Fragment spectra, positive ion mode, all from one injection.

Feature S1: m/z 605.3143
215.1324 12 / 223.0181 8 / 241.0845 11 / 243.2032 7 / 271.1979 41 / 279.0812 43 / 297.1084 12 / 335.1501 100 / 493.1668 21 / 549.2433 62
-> The ion is C33H51O6P2+. A better scan would help confirm this. RT 20.6 min.

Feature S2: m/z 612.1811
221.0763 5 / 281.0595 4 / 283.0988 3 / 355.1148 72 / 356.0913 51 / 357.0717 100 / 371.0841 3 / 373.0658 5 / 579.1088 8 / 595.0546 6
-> Formula candidates: C29H30N3O12+ (score 0.13, explains 79%). RT 20.7 min.

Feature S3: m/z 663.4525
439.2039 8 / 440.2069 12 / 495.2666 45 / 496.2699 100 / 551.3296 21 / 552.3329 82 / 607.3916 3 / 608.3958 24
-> Likely Tris(2,4-di-tert-butylphenyl)phosphate, CC(C)(C)c1ccc(OP(=O)(Oc2ccc(C(C)(C)C)cc2C(C)(C)C)Oc2ccc(C(C)(C)C)cc2C(C)(C)C)c(C(C)(C)C)c1 (C42H63O4P, [M+H]+). RT 21.3 min.

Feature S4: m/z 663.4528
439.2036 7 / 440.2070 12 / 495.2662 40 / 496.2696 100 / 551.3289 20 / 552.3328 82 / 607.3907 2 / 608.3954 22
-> Likely Tris(2,4-di-tert-butylphenyl)phosphate, CC(C)(C)c1ccc(OP(=O)(Oc2ccc(C(C)(C)C)cc2C(C)(C)C)Oc2ccc(C(C)(C)C)cc2C(C)(C)C)c(C(C)(C)C)c1 (C42H63O4P, [M+H]+). RT 21.5 min.

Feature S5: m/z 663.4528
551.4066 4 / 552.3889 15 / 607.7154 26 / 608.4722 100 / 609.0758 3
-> The ion is C42H64O4P+. A better scan would help confirm this. Much of the strong signal is not assigned to this ion. RT 21.5 min.

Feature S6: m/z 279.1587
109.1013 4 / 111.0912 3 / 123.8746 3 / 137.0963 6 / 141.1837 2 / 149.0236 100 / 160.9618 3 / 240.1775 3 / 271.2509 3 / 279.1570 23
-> Tentatively Dibutyl phthalate, CCCCOC(=O)c1ccccc1C(=O)OCCCC or a related isomer (C16H22O4, [M+H]+). Class: Benzene and substituted derivatives. RT 21.5 min.
Peaks:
- 109.1013 C8H13+
- 137.0963 C9H13O+
- 149.0236 C8H5O3+
- 279.1570 C16H23O4+ (precursor)
Chance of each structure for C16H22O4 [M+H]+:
- Dibutyl phthalate, CCCCOC(=O)c1ccccc1C(=O)OCCCC (51%)
- Diisobutyl phthalate, CC(C)COC(=O)c1ccccc1C(=O)OCC(C)C (7%)
- MEHP, CCCCC(CC)COC(=O)c1ccccc1C(=O)O (5%)
- something else (37%)

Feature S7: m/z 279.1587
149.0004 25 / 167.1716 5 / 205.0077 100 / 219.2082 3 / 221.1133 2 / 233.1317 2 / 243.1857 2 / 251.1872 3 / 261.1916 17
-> The ion is C16H23O4+. A better scan would help confirm this. Much of the strong signal is not assigned to this ion. RT 21.5 min.

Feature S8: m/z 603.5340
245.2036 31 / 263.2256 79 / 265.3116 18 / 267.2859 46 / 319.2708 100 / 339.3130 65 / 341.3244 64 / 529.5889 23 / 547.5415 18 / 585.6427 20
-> Best ion formula, uncertain: C39H71O4+. A better scan would help confirm this. RT 21.5 min.

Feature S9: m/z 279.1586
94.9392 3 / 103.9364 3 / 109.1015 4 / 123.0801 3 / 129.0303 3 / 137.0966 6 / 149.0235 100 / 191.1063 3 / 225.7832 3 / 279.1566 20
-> Tentatively Dibutyl phthalate, CCCCOC(=O)c1ccccc1C(=O)OCCCC or a related isomer (C16H22O4, [M+H]+). Class: Benzene and substituted derivatives. RT 21.6 min.
Peaks:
- 137.0966 C9H13O+
- 149.0235 C8H5O3+
- 279.1566 C16H23O4+ (precursor)
Chance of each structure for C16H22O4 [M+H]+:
- Dibutyl phthalate, CCCCOC(=O)c1ccccc1C(=O)OCCCC (50%)
- Diisobutyl phthalate, CC(C)COC(=O)c1ccccc1C(=O)OCC(C)C (7%)
- MEHP, CCCCC(CC)COC(=O)c1ccccc1C(=O)O (5%)
- something else (38%)

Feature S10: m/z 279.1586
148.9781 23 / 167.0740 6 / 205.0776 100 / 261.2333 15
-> The ion is C16H23O4+. A better scan would help confirm this. Much of the strong signal is not assigned to this ion. RT 21.6 min.

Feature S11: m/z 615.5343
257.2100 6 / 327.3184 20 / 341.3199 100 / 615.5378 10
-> Best ion formula, uncertain: C40H71O4+. A better scan would help confirm this. RT 21.6 min.
Peaks:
- 341.3199 C25H41+
- 615.5378 C40H71O4+ (precursor)

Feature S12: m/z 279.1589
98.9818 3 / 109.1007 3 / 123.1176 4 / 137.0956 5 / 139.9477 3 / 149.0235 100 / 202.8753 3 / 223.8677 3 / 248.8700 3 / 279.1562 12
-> Tentatively Dibutyl phthalate, CCCCOC(=O)c1ccccc1C(=O)OCCCC or a related isomer (C16H22O4, [M+H]+). Class: Benzene and substituted derivatives. RT 21.8 min.
Peaks:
- 137.0956 C9H13O+
- 149.0235 C8H5O3+
- 279.1562 C16H23O4+ (precursor)
Chance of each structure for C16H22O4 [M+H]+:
- Dibutyl phthalate, CCCCOC(=O)c1ccccc1C(=O)OCCCC (51%)
- Diisobutyl phthalate, CC(C)COC(=O)c1ccccc1C(=O)OCC(C)C (7%)
- MEHP, CCCCC(CC)COC(=O)c1ccccc1C(=O)O (5%)
- something else (37%)

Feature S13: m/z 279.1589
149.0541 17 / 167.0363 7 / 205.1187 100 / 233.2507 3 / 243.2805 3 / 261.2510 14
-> The ion is C16H23O4+. A better scan would help confirm this. Much of the strong signal is not assigned to this ion. RT 21.8 min.

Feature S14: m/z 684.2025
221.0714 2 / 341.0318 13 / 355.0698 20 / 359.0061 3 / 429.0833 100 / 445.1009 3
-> Reads as siloxane background ion. A better scan would help confirm this. RT 21.8 min.

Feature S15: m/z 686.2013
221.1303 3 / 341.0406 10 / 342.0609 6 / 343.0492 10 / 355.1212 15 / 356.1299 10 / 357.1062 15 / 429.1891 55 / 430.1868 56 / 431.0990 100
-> Reads as siloxane background ion. A better scan would help confirm this. RT 21.9 min.

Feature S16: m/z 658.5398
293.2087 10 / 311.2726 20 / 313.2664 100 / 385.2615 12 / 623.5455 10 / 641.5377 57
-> The ion is C41H72NO5+. A better scan would help confirm this. Much of the strong signal is not assigned to this ion. RT 21.9 min.

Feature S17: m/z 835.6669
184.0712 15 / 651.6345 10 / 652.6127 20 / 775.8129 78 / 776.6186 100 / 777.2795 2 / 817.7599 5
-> Tentatively the lipid SM 44:5;O2 (C49H91N2O6P, [M+H]+). RT 21.9 min.

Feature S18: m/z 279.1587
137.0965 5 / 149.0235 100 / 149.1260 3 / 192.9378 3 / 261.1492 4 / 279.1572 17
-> Likely formula C16H22O4 ([M+H]+, ion C16H23O4+). Class: Benzene and substituted derivatives. RT 22.0 min.
Peaks:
- 137.0965 C9H13O+
- 149.0235 C8H5O3+
- 279.1572 C16H23O4+ (precursor)
Chance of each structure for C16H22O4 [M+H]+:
- Dibutyl phthalate, CCCCOC(=O)c1ccccc1C(=O)OCCCC (30%)
- Diisobutyl phthalate, CC(C)COC(=O)c1ccccc1C(=O)OCC(C)C (8%)
- Octyl hydrogen phthalate, CCCCCCCCOC(=O)c1ccccc1C(=O)O (6%)
- Butyl isobutyl phthalate, CCCCOC(=O)c1ccccc1C(=O)OCC(C)C (3%)
- something else (53%)

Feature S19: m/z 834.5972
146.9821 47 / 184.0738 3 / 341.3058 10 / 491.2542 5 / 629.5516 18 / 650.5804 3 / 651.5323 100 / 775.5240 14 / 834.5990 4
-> Best ion formula, uncertain: C46H86NNaO8P+. RT 22.1 min.
Peaks:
- 146.9821 C2H5NaO4P+
- 341.3058 C21H41O3+
- 491.2542 C25H41NaO6P+
- 629.5516 C41H73O4+
- 775.5240 C43H77NaO8P+
- 834.5990 C46H86NNaO8P+ (precursor)

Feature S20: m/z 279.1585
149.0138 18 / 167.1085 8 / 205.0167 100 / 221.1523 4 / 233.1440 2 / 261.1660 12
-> The ion is C16H23O4+. A better scan would help confirm this. Much of the strong signal is not assigned to this ion. RT 22.2 min.

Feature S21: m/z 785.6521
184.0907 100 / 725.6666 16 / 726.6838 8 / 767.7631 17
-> The ion is C45H90N2O6P+. A better scan would help confirm this. Much of the strong signal is not assigned to this ion. RT 22.2 min.

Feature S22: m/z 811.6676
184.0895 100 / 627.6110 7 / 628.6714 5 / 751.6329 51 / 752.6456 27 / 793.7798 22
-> Probably SM 42:3;O2, C47H91N2O6P, as [M+H]+. A better scan would help confirm this. RT 22.4 min.

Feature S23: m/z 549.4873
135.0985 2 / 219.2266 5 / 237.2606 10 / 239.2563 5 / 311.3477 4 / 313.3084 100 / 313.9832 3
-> The ion is C35H65O4+. A better scan would help confirm this. RT 22.4 min.

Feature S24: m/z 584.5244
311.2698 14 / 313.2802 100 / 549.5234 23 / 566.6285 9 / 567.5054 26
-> Best ion formula, uncertain: C35H70NO5+. Much of the strong signal is not assigned to this ion. RT 22.5 min.

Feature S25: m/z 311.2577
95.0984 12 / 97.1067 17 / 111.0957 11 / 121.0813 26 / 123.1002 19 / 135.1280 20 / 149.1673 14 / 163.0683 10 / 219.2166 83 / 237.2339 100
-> The ion is C19H35O3+. A better scan would help confirm this. Much of the strong signal is not assigned to this ion. RT 22.5 min.

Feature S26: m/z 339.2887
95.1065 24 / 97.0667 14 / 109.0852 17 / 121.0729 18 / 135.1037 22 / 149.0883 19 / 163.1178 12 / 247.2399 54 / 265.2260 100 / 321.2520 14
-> The ion is C21H39O3+. A better scan would help confirm this. Much of the strong signal is not assigned to this ion. RT 22.5 min.

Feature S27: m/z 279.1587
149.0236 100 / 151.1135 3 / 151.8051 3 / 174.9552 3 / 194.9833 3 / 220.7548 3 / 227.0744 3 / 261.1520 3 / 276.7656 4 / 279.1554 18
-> Likely formula C16H22O4 ([M+H]+, ion C16H23O4+). RT 22.5 min.
Peaks:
- 149.0236 C8H5O3+
Chance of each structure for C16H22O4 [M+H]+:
- Dibutyl phthalate, CCCCOC(=O)c1ccccc1C(=O)OCCCC (21%)
- Diisobutyl phthalate, CC(C)COC(=O)c1ccccc1C(=O)OCC(C)C (8%)
- Octyl hydrogen phthalate, CCCCCCCCOC(=O)c1ccccc1C(=O)O (6%)
- something else (65%)

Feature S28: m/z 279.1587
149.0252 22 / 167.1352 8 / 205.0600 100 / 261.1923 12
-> Best ion formula, uncertain: C16H23O4+. Much of the strong signal is not assigned to this ion. RT 22.5 min.

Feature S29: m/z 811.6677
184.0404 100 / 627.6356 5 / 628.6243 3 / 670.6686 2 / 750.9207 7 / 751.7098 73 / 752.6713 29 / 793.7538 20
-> Probably SM 42:3;O2, C47H91N2O6P, as [M+H]+. A better scan would help confirm this. RT 22.6 min.
Peaks:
- 184.0404 C11H6NO2+
- 752.6713 C46H91NO4P+

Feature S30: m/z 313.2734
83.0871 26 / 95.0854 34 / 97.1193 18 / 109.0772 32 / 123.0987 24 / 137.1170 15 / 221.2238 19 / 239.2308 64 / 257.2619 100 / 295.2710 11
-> Best ion formula, uncertain: C19H37O3+. A better scan would help confirm this. Much of the strong signal is not assigned to this ion. RT 22.6 min.

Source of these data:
Organism or sample type: Homo sapiens
Acquired on: LTQ Orbitrap Velos
Run details: extract: chloroform/methanol lipid phase (MPLEx); time: 48 h; treatment: Ebola virus infection; method: lipidomics LC-MS/MS positive mode, LTQ Orbitrap Velos; material: hepatocarcinoma cell line cells
Dataset: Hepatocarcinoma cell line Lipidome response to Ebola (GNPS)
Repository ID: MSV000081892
